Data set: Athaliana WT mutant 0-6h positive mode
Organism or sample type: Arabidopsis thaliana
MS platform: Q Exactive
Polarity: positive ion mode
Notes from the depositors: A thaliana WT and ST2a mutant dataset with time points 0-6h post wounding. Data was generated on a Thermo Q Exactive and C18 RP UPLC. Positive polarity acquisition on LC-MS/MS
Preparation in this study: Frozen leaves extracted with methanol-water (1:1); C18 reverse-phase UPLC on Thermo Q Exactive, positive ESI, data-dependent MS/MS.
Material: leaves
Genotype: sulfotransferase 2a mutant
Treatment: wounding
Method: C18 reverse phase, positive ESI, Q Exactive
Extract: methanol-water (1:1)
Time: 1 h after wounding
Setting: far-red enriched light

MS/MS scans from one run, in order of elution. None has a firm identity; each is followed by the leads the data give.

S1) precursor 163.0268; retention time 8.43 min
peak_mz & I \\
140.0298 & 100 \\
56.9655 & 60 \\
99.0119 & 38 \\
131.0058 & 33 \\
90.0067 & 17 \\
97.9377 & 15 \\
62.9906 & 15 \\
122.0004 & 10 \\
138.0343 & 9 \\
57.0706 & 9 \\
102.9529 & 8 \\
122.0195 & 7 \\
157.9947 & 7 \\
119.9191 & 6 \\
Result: Mass differences fit CH2O2 + H2O to 99.0119.

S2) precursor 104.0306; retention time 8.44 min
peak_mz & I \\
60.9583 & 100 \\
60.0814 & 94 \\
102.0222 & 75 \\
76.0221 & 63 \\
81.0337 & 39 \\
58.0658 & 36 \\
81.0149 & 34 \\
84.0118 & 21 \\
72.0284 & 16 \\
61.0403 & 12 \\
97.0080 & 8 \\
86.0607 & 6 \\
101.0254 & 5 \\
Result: No annotation.

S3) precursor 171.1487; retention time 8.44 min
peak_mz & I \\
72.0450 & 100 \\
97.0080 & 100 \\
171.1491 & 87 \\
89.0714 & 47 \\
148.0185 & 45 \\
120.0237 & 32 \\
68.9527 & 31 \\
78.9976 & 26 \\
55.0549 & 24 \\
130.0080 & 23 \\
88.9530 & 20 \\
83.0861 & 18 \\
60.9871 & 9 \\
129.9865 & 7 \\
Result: Likely formula C9H18N2O ([M+H]+, ion C9H19N2O+). Some main peaks are unassigned, so the spectrum may be mixed.

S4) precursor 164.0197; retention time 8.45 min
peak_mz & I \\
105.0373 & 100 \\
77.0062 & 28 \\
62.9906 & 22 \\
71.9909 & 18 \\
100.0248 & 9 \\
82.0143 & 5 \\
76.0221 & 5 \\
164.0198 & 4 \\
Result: Tentatively Iberin, C[S+]([O-])CCCN=C=S or a related isomer (C5H9NOS2, [M+H]+). Likely class: Sulfoxides. Estimated probability 0.51.
Possible structures for C5H9NOS2 [M+H]+ (probability): Iberin, C[S+]([O-])CCCN=C=S: 0.46 | none of these: 0.54
Peak formulas, by exact mass: 164.0198: C5H10NOS2+ precursor | 105.0373: C4H9OS+ (loss of CHNS) | 77.0062: C2H5OS+ (loss of C3H5NS) | 76.0221: C2H6NS+ (loss of C3H4OS) | 71.9909: C2H2NS+ (loss of C3H8OS) | 62.9906: CH3OS+ (loss of C4H7NS)

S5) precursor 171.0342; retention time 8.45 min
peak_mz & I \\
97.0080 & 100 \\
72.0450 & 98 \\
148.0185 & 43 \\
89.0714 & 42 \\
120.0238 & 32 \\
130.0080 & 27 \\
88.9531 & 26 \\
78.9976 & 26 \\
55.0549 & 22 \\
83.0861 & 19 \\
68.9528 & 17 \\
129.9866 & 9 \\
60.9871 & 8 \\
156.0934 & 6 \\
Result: Small ions: 55.0549 C4H7+.

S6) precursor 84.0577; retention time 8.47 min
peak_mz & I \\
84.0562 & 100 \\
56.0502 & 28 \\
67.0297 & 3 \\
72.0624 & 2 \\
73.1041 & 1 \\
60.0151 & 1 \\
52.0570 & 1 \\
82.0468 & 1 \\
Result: Small ions: 67.0297 C3H3N2+, 56.0502 C3H6N+.

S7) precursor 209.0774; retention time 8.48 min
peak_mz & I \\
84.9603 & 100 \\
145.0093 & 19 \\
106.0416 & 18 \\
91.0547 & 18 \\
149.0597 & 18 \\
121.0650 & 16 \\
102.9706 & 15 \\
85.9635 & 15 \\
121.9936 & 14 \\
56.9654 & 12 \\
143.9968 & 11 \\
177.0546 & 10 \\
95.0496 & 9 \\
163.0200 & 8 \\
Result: Small ions: 95.0496 C6H7O+.

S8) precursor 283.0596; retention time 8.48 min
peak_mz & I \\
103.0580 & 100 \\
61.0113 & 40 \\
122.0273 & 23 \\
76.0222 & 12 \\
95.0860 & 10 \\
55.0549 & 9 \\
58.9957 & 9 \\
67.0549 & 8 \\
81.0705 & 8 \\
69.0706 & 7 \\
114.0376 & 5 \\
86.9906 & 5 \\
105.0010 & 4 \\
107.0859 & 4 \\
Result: Small ions: 95.0860 C7H11+, 81.0705 C6H9+, 69.0706 C5H9+, 67.0549 C5H7+, 55.0549 C4H7+. Formula candidates: C8H15N2O7S+ 0.14.

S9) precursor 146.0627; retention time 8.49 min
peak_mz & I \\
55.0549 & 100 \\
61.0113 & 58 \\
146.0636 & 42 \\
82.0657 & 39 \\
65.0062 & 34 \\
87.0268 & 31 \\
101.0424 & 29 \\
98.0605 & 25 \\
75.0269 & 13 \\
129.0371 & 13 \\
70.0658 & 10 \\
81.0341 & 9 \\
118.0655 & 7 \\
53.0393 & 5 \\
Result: Likely formula C6H11NOS ([M+H]+, ion C6H12NOS+). Estimated probability 0.85.
Peak formulas, by exact mass: 146.0636: C6H12NOS+ precursor | 129.0371: C6H9OS+ (loss of NH3) | 101.0424: C5H9S+ (loss of CH3NO) | 98.0605: C5H8NO+ (loss of CH4S) | 87.0268: C4H7S+ (loss of C2H5NO) | 82.0657: C5H8N+ (loss of CH4OS) | 81.0341: C5H5O+ (loss of CH7NS) | 75.0269: C3H7S+ (loss of C3H5NO) | 70.0658: C4H8N+ (loss of C2H4OS) | 65.0062: CH5OS+ (loss of C5H7N) | 61.0113: C2H5S+ (loss of C4H7NO) | 55.0549: C4H7+ (loss of C2H5NOS) | 53.0393: C4H5+ (loss of C2H7NOS)

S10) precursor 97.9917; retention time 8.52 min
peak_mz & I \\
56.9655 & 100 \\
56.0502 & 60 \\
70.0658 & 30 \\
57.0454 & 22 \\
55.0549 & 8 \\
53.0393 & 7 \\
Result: Not annotated.

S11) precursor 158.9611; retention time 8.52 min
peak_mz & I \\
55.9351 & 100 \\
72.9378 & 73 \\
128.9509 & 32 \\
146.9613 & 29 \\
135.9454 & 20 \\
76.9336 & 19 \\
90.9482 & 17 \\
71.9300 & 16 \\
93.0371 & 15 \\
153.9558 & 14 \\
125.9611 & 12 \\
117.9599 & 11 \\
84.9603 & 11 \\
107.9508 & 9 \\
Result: Reads as inorganic or metal-containing ion. Estimated probability 0.80.

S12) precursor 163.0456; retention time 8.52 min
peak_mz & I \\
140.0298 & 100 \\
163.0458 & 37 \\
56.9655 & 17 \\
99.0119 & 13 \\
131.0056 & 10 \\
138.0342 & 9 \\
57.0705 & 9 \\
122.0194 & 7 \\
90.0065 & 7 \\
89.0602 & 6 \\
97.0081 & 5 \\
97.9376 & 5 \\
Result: Not annotated.

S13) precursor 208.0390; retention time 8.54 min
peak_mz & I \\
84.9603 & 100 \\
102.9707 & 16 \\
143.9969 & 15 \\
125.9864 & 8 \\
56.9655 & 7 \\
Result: Reads as inorganic or metal-containing ion. Estimated probability 0.80.

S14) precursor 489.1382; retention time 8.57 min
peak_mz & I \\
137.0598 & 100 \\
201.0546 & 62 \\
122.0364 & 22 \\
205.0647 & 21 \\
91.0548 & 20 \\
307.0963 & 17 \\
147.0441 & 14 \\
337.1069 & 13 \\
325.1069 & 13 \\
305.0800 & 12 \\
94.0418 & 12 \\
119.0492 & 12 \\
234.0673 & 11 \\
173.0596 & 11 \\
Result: Tentatively COc1cc(C2Oc3c(OC)cc(C=CC(=O)OC(CC(=O)O)C(=O)O)cc3C2CO)ccc1O or a related isomer (C24H24O11, [M+H]+). Likely class: 2-arylbenzofuran flavonoids. Estimated probability 0.52.
Possible structures for C24H24O11 [M+H]+ (probability): COc1cc(C2Oc3c(OC)cc(C=CC(=O)OC(CC(=O)O)C(=O)O)cc3C2CO)ccc1O: 0.42 | none of these: 0.58
Peak formulas, by exact mass: 337.1069: C20H17O5+ (loss of C4H8O6) | 325.1069: C19H17O5+ (loss of C5H8O6) | 307.0963: C19H15O4+ (loss of C5H10O7) | 234.0673: C16H10O2+• | 205.0647: C15H9O+ | 201.0546: C12H9O3+ | 173.0596: C11H9O2+ | 147.0441: C9H7O2+ | 137.0598: C8H9O2+ | 122.0364: C7H6O2+• | 119.0492: C8H7O+ | 94.0418: C6H6O+• | 91.0548: C7H7+

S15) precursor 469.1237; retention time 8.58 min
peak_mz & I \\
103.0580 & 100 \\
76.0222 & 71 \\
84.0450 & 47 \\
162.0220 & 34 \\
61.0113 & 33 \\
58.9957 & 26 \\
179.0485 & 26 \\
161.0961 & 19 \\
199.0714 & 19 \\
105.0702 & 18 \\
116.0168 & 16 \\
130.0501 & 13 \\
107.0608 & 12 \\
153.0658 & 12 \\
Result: Likely formula C16H28N4O6S3 ([M+H]+, ion C16H29N4O6S3+). Estimated probability 0.76.
Peak formulas, by exact mass: 199.0714: C8H11N2O4+ | 179.0485: C5H11N2O3S+ | 162.0220: C5H8NO3S+ | 161.0961: C11H13O+ | 153.0658: C7H9N2O2+ | 130.0501: C5H8NO3+ | 116.0168: C4H6NOS+ | 107.0608: C6H7N2+ | 105.0702: C8H9+ | 103.0580: C5H11S+ | 84.0450: C4H6NO+ | 76.0222: C2H6NS+ | 61.0113: C2H5S+ | 58.9957: C2H3S+

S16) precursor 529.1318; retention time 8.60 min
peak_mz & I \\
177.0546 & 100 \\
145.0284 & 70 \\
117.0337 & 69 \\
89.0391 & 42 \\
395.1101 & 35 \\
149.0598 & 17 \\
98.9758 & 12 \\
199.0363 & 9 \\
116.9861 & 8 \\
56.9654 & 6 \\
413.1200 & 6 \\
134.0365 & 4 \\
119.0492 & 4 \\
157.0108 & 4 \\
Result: Tentatively Feruloylmalate(4-O-8)Coniferyl alcohol-2, COc1cc(C(O)C(CO)Oc2ccc(C=CC(=O)OC(CC(=O)O)C(=O)O)cc2OC)ccc1O or a related isomer (C24H26O12, [M+Na]+). Estimated probability 0.54.
Peak formulas, by exact mass: 395.1101: C20H20NaO7+ (loss of C4H6O5) | 199.0363: C10H8NaO3+ | 177.0546: C10H9O3+ | 157.0108: C4H6NaO5+ | 149.0598: C9H9O2+ | 145.0284: C9H5O2+ | 119.0492: C8H7O+ | 117.0337: C8H5O+ | 89.0391: C7H5+

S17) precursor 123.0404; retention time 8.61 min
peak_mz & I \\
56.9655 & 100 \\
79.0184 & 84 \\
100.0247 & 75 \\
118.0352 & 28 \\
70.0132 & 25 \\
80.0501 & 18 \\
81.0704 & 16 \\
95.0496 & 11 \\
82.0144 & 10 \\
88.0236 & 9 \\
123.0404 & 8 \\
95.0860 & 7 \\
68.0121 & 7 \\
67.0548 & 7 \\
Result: Small ions: 67.0548 C5H7+.

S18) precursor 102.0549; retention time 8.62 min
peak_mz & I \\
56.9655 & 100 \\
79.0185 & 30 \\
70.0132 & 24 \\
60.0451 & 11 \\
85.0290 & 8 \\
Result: Tentative composition C4H8NO2+. Some main peaks are unassigned, so the spectrum may be mixed.

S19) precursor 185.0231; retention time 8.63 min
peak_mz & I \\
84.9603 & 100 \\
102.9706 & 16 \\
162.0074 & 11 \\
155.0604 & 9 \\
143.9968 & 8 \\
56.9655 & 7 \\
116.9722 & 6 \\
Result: Likely calcium adduct ion: CaC5H9N2O3+. Estimated probability 0.93.

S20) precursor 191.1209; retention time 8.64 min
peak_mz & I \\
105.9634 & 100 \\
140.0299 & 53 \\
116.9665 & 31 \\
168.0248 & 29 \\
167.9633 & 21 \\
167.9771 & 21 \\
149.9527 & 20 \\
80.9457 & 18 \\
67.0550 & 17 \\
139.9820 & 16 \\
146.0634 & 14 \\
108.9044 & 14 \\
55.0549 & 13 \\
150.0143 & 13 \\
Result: Tentative composition C8H19N2OS+. This ion alone may not settle the call. Some main peaks are unassigned, so the spectrum may be mixed.

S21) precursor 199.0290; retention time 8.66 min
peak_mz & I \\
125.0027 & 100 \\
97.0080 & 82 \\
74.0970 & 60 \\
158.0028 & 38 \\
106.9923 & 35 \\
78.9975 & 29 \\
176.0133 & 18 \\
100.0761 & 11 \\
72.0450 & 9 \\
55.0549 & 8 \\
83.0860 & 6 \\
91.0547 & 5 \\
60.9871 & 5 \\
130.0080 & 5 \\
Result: Small ions: 91.0547 C7H7+, 72.0450 C3H6NO+, 55.0549 C4H7+.

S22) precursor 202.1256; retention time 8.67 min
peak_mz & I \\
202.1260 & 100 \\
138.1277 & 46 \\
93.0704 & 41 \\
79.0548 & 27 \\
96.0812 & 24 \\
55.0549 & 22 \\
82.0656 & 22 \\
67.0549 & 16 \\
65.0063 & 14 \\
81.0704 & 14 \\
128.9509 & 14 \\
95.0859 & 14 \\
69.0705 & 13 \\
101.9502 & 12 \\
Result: [M+H]+ of C10H19NOS; best candidate, uncertain: 9-methanesulfinylnonanenitrile, C[S+]([O-])CCCCCCCCC#N. Likely class: Sulfoxides. Estimated probability 0.66.
Possible structures for C10H19NOS [M+H]+ (probability): 9-methanesulfinylnonanenitrile, C[S+]([O-])CCCCCCCCC#N: 0.66 | none of these: 0.34
Peak formulas, by exact mass: 202.1260: C10H20NOS+ precursor | 138.1277: C9H16N+ (loss of CH4OS) | 96.0812: C6H10N+ (loss of C4H10OS) | 95.0859: C7H11+ (loss of C3H9NOS) | 93.0704: C7H9+ (loss of C3H11NOS) | 82.0656: C5H8N+ (loss of C5H12OS) | 81.0704: C6H9+ (loss of C4H11NOS) | 79.0548: C6H7+ (loss of C4H13NOS) | 69.0705: C5H9+ (loss of C5H11NOS) | 67.0549: C5H7+ (loss of C5H13NOS) | 65.0063: CH5OS+ (loss of C9H15N) | 55.0549: C4H7+ (loss of C6H13NOS)

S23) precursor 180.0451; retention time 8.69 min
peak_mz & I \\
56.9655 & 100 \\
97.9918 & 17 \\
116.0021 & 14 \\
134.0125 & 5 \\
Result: Likely calcium adduct ion: CaC6H10N3O+. Estimated probability 0.90.

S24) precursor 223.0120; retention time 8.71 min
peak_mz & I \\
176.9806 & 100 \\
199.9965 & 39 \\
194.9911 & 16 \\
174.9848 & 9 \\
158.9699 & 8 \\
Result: Reads as metal adduct ion. Estimated probability 0.66.

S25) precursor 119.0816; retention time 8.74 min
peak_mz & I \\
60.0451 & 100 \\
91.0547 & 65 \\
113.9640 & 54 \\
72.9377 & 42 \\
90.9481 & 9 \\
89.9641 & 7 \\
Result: Tentative composition C4H11N2O2+. Some main peaks are unassigned, so the spectrum may be mixed.

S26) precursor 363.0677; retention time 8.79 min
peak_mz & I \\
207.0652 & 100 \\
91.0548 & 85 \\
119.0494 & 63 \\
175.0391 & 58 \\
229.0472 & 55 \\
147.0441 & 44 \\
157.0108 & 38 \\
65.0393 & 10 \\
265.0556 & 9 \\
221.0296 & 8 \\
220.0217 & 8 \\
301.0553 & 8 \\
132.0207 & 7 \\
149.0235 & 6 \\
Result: Likely Sinapoyl malate, COc1cc(C=CC(=O)OC(CC(=O)O)C(=O)O)cc(OC)c1O (C15H16O9, [M+Na]+). Estimated probability 0.71.
Possible structures for C15H16O9 [M+Na]+ (probability): Sinapoyl malate, COc1cc(C=CC(=O)OC(CC(=O)O)C(=O)O)cc(OC)c1O: 0.71 | none of these: 0.29
Peak formulas, by exact mass: 265.0556: C9H13O9+ (loss of C6H3Na) | 229.0472: C11H10NaO4+ (loss of C4H6O5) | 221.0296: C7H9O8+ (loss of C8H7NaO) | 207.0652: C11H11O4+ (piece *C(=O)C=Cc1cc(OC)c(O)c(OC)c1) | 175.0391: C10H7O3+ (loss of C5H9NaO6) | 157.0108: C4H6NaO5+ | 149.0235: C8H5O3+ | 147.0441: C9H7O2+ coumaroyl acylium | 119.0494: C8H7O+ | 91.0548: C7H7+ benzyl/tropylium | 65.0393: C5H5+

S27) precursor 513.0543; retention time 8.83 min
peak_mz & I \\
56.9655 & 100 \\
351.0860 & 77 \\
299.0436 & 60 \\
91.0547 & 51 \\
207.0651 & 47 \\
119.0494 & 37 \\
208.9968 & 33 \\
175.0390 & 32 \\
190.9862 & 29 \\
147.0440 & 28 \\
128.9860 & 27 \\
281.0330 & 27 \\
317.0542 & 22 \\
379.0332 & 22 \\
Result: Likely calcium adduct ion: CaC18H18N4O10Na+. Estimated probability 0.69.

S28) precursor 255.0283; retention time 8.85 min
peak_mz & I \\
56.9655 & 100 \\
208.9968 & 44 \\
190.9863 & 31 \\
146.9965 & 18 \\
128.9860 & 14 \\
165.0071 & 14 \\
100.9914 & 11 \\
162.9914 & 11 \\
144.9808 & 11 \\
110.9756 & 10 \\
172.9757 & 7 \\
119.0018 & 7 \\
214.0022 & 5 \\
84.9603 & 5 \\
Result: Likely calcium adduct ion: CaC8H11N2O5+. Estimated probability 0.84.

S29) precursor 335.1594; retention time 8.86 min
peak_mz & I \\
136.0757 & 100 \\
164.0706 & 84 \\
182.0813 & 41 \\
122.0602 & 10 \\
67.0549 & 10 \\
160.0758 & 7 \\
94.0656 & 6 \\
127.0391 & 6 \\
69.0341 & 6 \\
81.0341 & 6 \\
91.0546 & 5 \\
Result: Formula candidates: C17H23N2O5+ 0.68. If right, neutral C17H22N2O5, [M+H]+. Under C17H23N2O5+: assigned ions: 182.0813 C9H12NO3+, 164.0706 C9H10NO2+, 160.0758 C10H10NO+, 136.0757 C8H10NO+, 127.0391 C6H7O3+, 122.0602 C7H8NO+, 94.0656 C6H8N+, 91.0546 C7H7+, 81.0341 C5H5O+, 69.0341 C4H5O+, 67.0549 C5H7+.
